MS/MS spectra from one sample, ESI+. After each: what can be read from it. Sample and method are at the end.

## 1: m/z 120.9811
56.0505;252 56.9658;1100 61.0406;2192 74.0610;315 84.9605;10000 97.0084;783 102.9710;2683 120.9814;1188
Reads as inorganic or metal-containing ion. (p = 0.80). RT = 52 s

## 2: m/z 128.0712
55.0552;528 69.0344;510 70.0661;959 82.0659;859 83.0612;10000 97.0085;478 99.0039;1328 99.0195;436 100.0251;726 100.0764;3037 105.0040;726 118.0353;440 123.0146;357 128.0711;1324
Ion formula C6H10NO2+; adduct and structure open. This scan alone may not settle the call. Much of the strong signal is not assigned to this ion. RT = 55 s

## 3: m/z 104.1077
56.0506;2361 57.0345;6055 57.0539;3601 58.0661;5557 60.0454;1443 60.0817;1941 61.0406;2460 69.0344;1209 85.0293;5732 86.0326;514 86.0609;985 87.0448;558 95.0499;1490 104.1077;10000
Tentative composition C5H14NO+. (p = 0.82). RT = 44 s.
Annotated peaks: 56.0506: C3H6N+; 57.0345: C3H5O+; 58.0661: C3H8N+; 60.0454: C2H6NO+; 60.0817: C3H10N+; 104.1077: precursor

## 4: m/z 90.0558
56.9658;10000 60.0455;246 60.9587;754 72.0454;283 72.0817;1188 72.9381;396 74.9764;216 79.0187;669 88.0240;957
Tentative composition C3H8NO2+. Much of the strong signal is not assigned to this ion. RT = 59 s

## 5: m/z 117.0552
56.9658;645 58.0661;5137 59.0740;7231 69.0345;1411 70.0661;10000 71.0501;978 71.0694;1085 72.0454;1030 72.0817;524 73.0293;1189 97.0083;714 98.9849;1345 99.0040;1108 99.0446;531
Small ions: 73.0293 C3H5O2+, 72.0454 C3H6NO+, 71.0501 C4H7O+, 69.0345 C4H5O+. RT = 60 s

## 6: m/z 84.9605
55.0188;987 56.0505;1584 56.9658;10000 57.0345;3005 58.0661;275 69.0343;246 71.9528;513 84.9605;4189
Precursor loses CO to 56.9658. RT = 48 s

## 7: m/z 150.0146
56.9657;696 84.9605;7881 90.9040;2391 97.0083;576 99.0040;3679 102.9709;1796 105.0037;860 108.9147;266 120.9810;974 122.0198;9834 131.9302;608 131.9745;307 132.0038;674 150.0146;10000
Reads as inorganic or metal-containing ion. (p = 0.80). RT = 62 s

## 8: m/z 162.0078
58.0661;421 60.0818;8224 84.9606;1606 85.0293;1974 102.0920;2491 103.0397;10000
Small ions: 85.0293 C4H5O2+. RT = 58 s

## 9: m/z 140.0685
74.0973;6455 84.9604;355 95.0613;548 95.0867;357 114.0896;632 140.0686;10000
Tentative composition C5H11NNaO2+. Possibly formed in the source. RT = 47 s

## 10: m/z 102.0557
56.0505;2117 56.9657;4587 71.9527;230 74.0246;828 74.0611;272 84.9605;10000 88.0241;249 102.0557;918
Ion C4H8NO2+, likely [M+H]+ of C4H7NO2; structure open. Much of the strong signal is not assigned to this ion. RT = 40 s

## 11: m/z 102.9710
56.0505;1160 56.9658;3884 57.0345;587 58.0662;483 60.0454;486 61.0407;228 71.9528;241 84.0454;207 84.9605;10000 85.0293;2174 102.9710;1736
Precursor loses H2O to 84.9605, CH2O2 to 56.9658. RT = 60 s

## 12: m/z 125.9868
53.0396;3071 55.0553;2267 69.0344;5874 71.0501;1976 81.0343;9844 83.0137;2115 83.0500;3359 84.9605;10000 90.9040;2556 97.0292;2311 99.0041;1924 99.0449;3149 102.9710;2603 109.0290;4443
No confident match or formula. RT = 48 s

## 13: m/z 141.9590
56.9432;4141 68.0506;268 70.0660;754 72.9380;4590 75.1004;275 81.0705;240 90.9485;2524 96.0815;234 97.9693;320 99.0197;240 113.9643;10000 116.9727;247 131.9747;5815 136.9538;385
Reads as inorganic or metal-containing ion. (p = 0.80). RT = 52 s

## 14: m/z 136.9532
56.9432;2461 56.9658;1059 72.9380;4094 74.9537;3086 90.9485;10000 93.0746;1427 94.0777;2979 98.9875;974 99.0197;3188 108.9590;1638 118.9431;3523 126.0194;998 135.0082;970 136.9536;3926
Reads as inorganic or metal-containing ion. (p = 0.80). RT = 55 s

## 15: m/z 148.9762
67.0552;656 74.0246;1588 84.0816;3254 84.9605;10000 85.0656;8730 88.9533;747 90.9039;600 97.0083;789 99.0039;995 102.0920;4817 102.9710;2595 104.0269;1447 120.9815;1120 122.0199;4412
Precursor loses CO to 120.9815, CH2O2 to 102.9710, CH2O2 + H2O to 84.9605. RT = 59 s

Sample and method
Species: Equus caballus
Material: blood plasma
Method: dd-MS2 acquisition
Dataset: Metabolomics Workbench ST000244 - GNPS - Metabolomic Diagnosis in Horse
Keywords: Metabolomics Workbench, ST000244, comparison
